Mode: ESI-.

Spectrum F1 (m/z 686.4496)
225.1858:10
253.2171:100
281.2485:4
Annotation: Formula candidates: C36H64NO11-, score 0.67. If C36H64NO11-: peaks explained: 253.2171 C16H29O2-, 225.1858 C14H25O2-. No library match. Elutes at 11.4 min. CE 35.

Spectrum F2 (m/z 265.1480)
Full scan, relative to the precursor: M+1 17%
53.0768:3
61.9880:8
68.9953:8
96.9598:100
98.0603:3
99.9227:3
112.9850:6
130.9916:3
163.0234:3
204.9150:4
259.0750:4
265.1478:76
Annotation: C12H25O4S-; most likely C12H26O4S as [M-H]-. No structure assigned. Likely class: Organic sulfuric acids and derivatives. This scan alone may not settle the call. Elutes at 11.7 min. CE 35.
Possible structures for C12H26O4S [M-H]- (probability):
Dodecyl sulfate, CCCCCCCCCCCCOS(=O)(=O)O: 0.30
dodecan-5-yl hydrogen sulfate, CCCCCCCC(CCCC)OS(=O)(=O)O: 0.03
2-butyloctyl hydrogen sulfate, CCCCCCC(CCCC)COS(=O)(=O)O: 0.03
other: 0.64
Fragment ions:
96.9598 HO4S-
265.1478 C12H25O4S- (precursor)

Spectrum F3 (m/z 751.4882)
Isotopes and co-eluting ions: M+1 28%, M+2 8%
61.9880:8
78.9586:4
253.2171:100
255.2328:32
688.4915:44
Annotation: Formula candidates: C37H72N2O11P-, score 0.34. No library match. Elutes at 11.8 min. CE 35.

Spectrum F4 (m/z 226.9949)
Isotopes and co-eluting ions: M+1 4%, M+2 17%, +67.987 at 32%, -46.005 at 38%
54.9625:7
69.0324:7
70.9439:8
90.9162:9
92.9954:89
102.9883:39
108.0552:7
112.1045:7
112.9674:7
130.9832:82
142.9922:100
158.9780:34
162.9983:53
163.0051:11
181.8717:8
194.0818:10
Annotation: Ion formula probably C5H2F7O2-. This spectrum alone may not be enough to confirm it. Elutes at 11.7 min. CE 35.
Fragment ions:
92.9954 C3F3-
142.9922 C4F5-
162.9983 C4HF6-

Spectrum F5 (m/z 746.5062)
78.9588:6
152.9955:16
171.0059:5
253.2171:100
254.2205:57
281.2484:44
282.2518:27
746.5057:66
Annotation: Ion formula probably C40H74O10P-. Elutes at 11.3 min. CE 35.

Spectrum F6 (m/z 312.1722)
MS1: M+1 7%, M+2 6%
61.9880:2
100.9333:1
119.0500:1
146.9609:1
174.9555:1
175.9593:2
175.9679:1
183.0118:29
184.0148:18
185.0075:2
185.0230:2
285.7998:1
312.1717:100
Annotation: C17H27O3S-; most likely C17H28O3S as [M-H]-. No structure assigned. Likely class: Benzene and substituted derivatives. The selected precursor is its M+1 isotope peak. Elutes at 11.8 min. CE 35.

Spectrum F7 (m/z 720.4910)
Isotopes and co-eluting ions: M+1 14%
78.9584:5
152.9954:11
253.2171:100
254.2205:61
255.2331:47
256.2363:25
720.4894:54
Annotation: Ion formula probably C38H72O10P-. Elutes at 11.8 min. CE 35.

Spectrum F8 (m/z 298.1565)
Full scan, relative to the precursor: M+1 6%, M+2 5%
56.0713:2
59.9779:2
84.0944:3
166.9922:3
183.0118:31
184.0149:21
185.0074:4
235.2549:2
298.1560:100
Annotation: C16H25O3S-; most likely C16H26O3S as [M-H]-. No structure assigned. Likely class: Benzene and substituted derivatives. The selected precursor is its M+1 isotope peak. Elutes at 11.7 min. CE 35.

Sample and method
Species: Vibrio cholerae
Instrument: Thermo Fusion Orbitrap
Study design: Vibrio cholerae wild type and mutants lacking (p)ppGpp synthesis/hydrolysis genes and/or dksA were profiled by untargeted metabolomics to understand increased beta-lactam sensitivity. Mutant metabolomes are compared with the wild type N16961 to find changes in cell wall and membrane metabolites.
Run details: material: bacterial cells; strain: N16961 background; method: rp neg; sample source: Bacterial origin; factor: mutanat
Dataset: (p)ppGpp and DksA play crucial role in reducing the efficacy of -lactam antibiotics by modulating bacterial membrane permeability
